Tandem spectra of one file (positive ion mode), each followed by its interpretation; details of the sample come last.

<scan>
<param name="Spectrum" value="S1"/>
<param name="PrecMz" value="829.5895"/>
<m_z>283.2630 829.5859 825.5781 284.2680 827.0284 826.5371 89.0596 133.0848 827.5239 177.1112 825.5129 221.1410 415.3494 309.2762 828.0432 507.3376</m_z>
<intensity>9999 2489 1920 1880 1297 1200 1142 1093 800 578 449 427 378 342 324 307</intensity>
<annotation>"C18H35O2+" "precursor" "" "" "" "" "C4H9O2+" "C6H13O3+" "" "C8H17O4+" "" "" "" "" "" ""</annotation>
</scan>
Best ion formula, uncertain: C42H85O15+. This ion alone may not settle the call. Retention time: 7.3 min.

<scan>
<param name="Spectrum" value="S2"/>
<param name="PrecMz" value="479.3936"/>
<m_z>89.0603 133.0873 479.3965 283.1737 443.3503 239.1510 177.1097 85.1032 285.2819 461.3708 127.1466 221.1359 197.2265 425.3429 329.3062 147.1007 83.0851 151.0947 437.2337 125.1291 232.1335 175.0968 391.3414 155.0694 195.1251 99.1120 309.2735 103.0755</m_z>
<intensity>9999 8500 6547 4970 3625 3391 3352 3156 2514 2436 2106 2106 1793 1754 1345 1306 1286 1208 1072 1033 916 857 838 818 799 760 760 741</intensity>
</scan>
Best ion formula, uncertain: C26H55O7+. This scan alone may not settle the call. Retention time: 7.2 min.

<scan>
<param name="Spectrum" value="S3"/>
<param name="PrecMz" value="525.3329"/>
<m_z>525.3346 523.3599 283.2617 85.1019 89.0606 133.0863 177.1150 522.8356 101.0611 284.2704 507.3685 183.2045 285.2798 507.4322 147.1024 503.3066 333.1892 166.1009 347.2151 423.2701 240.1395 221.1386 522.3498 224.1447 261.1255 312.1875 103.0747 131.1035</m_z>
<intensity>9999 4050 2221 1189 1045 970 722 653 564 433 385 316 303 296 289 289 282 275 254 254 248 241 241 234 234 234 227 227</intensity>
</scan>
Fragments with one fitting formula: 133.0863 C6H13O3+. Commonly read as 133.0863 (polyethylene glycol unit), though other structures fit. No formula scored well. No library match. Retention time: 7.2 min.

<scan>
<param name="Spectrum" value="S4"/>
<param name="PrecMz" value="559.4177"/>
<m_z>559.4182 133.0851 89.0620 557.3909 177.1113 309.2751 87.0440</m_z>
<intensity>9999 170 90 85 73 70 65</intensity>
<annotation>"precursor" "" "" "" "" "C18H38NaO2+" "C4H7O2+"</annotation>
</scan>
Ion C29H60NaO8+, likely [M+Na]+ of C29H60O8; structure open. This scan alone may not settle the call. Retention time: 7.2 min.
Chance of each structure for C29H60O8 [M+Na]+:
  CCCCCCCCCCCCCCCOCCOCCOCCOCCOCCOCCOCCO (0.08)
  CCCCCCCCCCCCOCCOCCOCCOCCOCCCCCOCCOCCO (0.06)
  something else (0.86)

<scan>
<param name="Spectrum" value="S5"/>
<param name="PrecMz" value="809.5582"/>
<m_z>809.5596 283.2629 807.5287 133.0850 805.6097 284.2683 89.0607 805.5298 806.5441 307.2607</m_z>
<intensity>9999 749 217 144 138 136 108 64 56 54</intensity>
<annotation>"precursor" "C18H35O2+" "" "C6H13O3+" "" "" "" "" "" "C18H36NaO2+"</annotation>
</scan>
Ion C40H82NaO14+, likely [M+Na]+ of C40H82O14; structure open. This ion alone may not settle the call. Retention time: 7.0 min.

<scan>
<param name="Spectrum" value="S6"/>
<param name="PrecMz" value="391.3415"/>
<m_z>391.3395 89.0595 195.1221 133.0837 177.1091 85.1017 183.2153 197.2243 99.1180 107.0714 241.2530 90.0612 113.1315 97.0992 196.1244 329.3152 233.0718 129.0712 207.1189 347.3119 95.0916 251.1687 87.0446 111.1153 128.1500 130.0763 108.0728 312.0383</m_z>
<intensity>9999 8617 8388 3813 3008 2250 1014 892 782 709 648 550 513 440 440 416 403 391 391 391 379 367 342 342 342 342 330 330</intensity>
<annotation>"precursor" "" "C8H19O5+" "" "" "C6H13+" "" "" "" "" "C16H33O+" "" "C8H17+" "" "" "" "" "" "" "" "" "" "" "" "" "" "" ""</annotation>
</scan>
Ion C22H47O5+, likely [M+H]+ of C22H46O5; structure open. This scan alone may not settle the call. Retention time: 7.2 min.
Chance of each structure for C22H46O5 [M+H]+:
  2-[2-[2-(2-tetradecoxyethoxy)ethoxy]ethoxy]ethanol, CCCCCCCCCCCCCCOCCOCCOCCOCCO (0.27)
  2-[2-[2-(2-tetradecan-6-yloxyethoxy)ethoxy]ethoxy]ethanol, CCCCCCCCC(CCCCC)OCCOCCOCCOCCO (0.05)
  1-[2-[2-[2-(2-hexoxyethoxy)ethoxy]ethoxy]ethoxy]octane, CCCCCCCCOCCOCCOCCOCCOCCCCCC (0.05)
  1-[2-[2-[2-(2-heptoxyethoxy)ethoxy]ethoxy]ethoxy]heptane, CCCCCCCOCCOCCOCCOCCOCCCCCCC (0.04)
  2-[2-[2-(2-tetradecan-4-yloxyethoxy)ethoxy]ethoxy]ethanol, CCCCCCCCCCC(CCC)OCCOCCOCCOCCO (0.03)
  something else (0.56)

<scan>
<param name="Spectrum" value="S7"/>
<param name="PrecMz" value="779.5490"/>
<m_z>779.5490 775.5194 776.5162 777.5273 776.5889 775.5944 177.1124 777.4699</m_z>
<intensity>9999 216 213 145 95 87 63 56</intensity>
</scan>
Best ion formula, uncertain: C39H80NaO13+. This ion alone may not settle the call. Retention time: 7.1 min.

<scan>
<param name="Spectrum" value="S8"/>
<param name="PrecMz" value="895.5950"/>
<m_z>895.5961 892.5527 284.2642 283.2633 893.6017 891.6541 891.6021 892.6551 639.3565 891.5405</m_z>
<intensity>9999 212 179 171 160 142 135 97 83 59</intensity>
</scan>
Best ion formula, uncertain: C44H88NaO16+. This ion alone may not settle the call. Retention time: 7.2 min.

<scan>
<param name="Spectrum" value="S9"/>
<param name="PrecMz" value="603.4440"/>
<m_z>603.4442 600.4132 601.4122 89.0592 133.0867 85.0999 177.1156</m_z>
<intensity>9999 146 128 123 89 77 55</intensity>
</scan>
Best ion formula, uncertain: C31H64NaO9+. This ion alone may not settle the call. Retention time: 7.2 min.

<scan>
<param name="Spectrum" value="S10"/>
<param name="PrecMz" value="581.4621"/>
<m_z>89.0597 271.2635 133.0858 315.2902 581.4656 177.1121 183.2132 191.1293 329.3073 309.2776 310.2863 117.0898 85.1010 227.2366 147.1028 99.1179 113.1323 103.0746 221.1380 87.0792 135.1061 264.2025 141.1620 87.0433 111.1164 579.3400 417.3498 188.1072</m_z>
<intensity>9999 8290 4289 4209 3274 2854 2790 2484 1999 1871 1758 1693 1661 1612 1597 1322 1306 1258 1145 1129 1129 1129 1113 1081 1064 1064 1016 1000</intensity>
<annotation>"" "C17H35O2+" "" "C19H39O3+" "precursor" "" "" "" "" "C20H37O2+" "" "" "C6H13+" "C15H31O+" "" "" "C8H17+" "C5H11O2+" "" "" "" "" "" "C4H7O2+" "C8H15+" "" "" ""</annotation>
</scan>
Tentatively CCCCCCCCCCCCOCC(C)OCC(C)OCC(C)OCCOCCOCCOCCOCCO or a related isomer (C31H64O9, [M+H]+). Retention time: 7.2 min.

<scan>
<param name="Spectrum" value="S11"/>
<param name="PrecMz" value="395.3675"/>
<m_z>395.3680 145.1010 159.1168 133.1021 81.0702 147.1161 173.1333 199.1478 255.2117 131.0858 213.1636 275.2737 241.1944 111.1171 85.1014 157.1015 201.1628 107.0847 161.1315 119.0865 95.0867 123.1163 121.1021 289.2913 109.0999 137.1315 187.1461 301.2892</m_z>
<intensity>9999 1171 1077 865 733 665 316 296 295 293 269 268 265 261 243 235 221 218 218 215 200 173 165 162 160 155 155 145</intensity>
<annotation>"precursor" "C11H13+" "C12H15+" "" "C6H9+" "C11H15+" "" "C15H19+" "" "C10H11+" "C16H21+" "C20H35+" "C18H25+" "C8H15+" "C6H13+" "C12H13+" "C15H21+" "C8H11+" "C12H17+" "" "" "C9H15+" "" "" "" "C10H17+" "" "C22H37+ loss of C7H10"</annotation>
</scan>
Best ion formula, uncertain: C29H47+. Likely class: Steroids and steroid derivatives. Retention time: 7.0 min.
Chance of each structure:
  Ikshusterol, CCC(CCC(C)C1CCC2C3C(O)C=C4CC(O)CCC4(C)C3CCC12C)C(C)C as [M+H-2H2O]+ (0.19)
  Stigmast-4-ene-3,6-diol, CCC(CCC(C)C1CCC2C3CC(O)C4=CC(O)CCC4(C)C3CCC12C)C(C)C as [M+H-2H2O]+ (0.04)
  CCC(CCC(C)C1CCC2C3C=CC4=CC=CCC4(C)C3CCC12C)C(C)C as [M+H]+ (0.04)
  something else (0.73)

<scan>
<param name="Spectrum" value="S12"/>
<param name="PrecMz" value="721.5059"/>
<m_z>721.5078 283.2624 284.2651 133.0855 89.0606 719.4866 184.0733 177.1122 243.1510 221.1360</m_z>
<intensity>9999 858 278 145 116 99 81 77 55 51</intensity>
<annotation>"precursor" "C18H35O2+" "" "C6H13O3+" "C4H9O2+" "" "" "C8H17O4+" "" ""</annotation>
</scan>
Best ion formula, uncertain: C36H74NaO12+. This ion alone may not settle the call. Retention time: 7.0 min.

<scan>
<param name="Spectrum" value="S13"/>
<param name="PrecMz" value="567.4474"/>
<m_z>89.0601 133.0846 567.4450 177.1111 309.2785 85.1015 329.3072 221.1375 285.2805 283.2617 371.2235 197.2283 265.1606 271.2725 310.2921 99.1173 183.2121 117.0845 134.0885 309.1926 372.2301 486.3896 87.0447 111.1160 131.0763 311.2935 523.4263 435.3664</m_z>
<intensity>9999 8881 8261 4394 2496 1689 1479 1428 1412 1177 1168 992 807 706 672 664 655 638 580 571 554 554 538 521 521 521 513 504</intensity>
<annotation>"C4H9O2+" "" "precursor" "C8H17O4+" "C20H37O2+" "C6H13+" "" "C10H21O5+" "" "C18H35O2+" "" "" "" "" "" "C7H15+" "" "" "" "" "" "" "C4H7O2+" "C8H15+" "" "C20H39O2+" "" "C24H51O6+"</annotation>
</scan>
Ion C30H63O9+, likely [M+H]+ of C30H62O9; structure open. This scan alone may not settle the call. Retention time: 7.1 min.
Chance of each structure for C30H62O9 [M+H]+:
  CCCCCCCCCCCCCCOCCOCCOCCOCCOCCOCCOCCOCCO (0.32)
  something else (0.68)

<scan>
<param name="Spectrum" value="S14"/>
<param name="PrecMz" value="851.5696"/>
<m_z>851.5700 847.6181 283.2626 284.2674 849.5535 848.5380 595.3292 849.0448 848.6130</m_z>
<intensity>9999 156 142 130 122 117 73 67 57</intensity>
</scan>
Best ion formula, uncertain: C42H84NaO15+. This ion alone may not settle the call. Retention time: 7.3 min.

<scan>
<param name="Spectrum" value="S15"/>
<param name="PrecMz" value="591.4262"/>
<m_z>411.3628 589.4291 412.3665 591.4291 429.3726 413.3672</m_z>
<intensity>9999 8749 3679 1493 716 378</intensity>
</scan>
Ion C35H59O7+, likely [M+H]+ of C35H58O7; structure open. Retention time: 7.1 min.

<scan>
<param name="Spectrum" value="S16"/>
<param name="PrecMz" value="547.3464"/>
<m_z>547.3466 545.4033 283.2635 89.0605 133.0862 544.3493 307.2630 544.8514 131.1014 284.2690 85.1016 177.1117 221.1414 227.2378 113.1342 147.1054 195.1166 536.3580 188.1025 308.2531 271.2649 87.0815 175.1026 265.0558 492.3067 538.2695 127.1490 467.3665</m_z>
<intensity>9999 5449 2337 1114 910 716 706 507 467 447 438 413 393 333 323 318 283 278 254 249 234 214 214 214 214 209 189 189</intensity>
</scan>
Fragments with one fitting formula: 133.0862 C6H13O3+, 85.1016 C6H13+. Commonly read as 133.0862 (polyethylene glycol unit), though other structures fit. No formula scored well. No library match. Retention time: 7.2 min.

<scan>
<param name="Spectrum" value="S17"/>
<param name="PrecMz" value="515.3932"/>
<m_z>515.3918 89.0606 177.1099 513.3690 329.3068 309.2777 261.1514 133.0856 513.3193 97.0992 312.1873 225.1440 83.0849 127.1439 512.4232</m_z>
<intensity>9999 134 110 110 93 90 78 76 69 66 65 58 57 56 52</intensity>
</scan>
Best ion formula, uncertain: C27H56NaO7+. This scan alone may not settle the call. Retention time: 7.3 min.

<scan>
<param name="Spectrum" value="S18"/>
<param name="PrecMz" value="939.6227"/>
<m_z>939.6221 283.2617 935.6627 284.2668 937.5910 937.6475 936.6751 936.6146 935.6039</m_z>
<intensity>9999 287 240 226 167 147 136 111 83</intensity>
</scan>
Best ion formula, uncertain: C46H92NaO17+. This scan alone may not settle the call. Retention time: 7.2 min.

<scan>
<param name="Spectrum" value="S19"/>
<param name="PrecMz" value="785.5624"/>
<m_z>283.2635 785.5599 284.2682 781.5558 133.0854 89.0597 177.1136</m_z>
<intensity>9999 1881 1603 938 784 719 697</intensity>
<annotation>"C18H35O2+" "precursor" "" "" "C6H13O3+" "C4H9O2+" ""</annotation>
</scan>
Tentatively CCCCCCCCCCCCCCCC(=O)OCCOCCOCCOCCOCCOCCOCCOCCOCCOCCOCCOCCO or a related isomer (C40H80O14, [M+H]+). Retention time: 7.3 min.
Chance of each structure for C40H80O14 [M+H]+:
  CCCCCCCCCCCCCCCC(=O)OCCOCCOCCOCCOCCOCCOCCOCCOCCOCCOCCOCCO (0.67)
  something else (0.33)
